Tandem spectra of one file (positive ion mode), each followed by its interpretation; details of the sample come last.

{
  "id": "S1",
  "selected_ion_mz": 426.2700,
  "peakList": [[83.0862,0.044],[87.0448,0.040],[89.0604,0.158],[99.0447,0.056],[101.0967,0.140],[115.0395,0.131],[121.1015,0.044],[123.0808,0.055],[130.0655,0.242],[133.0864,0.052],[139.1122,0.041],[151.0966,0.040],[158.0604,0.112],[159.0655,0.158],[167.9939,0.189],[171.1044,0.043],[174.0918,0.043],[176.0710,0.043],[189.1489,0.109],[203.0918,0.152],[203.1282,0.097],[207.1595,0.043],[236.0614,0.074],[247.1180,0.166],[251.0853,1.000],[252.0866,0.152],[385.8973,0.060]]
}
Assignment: Tentative composition C19H40NO9+. This spectrum alone may not be enough to confirm it. Retention time: 913 s.

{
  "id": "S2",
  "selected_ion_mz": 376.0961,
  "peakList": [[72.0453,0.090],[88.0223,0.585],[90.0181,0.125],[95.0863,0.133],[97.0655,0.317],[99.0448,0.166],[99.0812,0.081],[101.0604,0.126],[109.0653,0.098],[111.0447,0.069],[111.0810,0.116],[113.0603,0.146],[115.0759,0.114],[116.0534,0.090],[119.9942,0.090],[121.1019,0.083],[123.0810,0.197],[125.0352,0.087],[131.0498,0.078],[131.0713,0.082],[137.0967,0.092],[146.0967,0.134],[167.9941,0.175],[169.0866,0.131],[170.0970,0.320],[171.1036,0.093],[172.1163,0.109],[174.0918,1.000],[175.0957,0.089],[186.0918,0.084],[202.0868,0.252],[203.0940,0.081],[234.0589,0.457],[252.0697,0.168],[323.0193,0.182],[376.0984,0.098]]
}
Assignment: Low-mass fragments fit 146.0967 C10H12N+, 137.0967 C9H13O+, 131.0713 C6H11O3+, 125.0352 C5H5N2O2+, 123.0810 C8H11O+, 121.1019 C9H13+, 115.0759 C6H11O2+, 113.0603 C6H9O2+, 111.0810 C7H11O+, 111.0447 C6H7O2+, 109.0653 C7H9O+, 101.0604 C5H9O2+, 99.0812 C6H11O+, 99.0448 C5H7O2+, 97.0655 C6H9O+, 95.0863 C7H11+, 72.0453 C3H6NO+. Candidate ion formulas, none certain: C17H18N3O5S+ (92% of fragment height). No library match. Retention time: 912 s.

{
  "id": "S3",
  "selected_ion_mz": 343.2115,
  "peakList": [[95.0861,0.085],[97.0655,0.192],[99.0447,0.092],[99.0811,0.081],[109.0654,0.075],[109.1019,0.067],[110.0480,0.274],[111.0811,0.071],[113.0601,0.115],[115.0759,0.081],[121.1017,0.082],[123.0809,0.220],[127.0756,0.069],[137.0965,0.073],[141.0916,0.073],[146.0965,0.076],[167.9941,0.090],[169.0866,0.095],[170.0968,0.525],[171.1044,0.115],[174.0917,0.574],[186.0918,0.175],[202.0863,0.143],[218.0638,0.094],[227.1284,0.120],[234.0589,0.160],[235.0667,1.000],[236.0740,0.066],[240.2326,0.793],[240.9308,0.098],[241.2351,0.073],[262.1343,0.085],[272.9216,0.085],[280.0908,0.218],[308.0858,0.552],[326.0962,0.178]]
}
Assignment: Low-mass fragments fit 146.0965 C10H12N+, 141.0916 C8H13O2+, 123.0809 C8H11O+, 121.1017 C9H13+, 115.0759 C6H11O2+, 113.0601 C6H9O2+, 111.0811 C7H11O+, 109.1019 C8H13+, 109.0654 C7H9O+, 99.0811 C6H11O+, 99.0447 C5H7O2+, 97.0655 C6H9O+, 95.0861 C7H11+. No formula scored well. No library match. Retention time: 912 s.

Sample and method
Source given for the study: environmental samples
Material: fracking fluid
Method: amino acid targeted analysis
Project: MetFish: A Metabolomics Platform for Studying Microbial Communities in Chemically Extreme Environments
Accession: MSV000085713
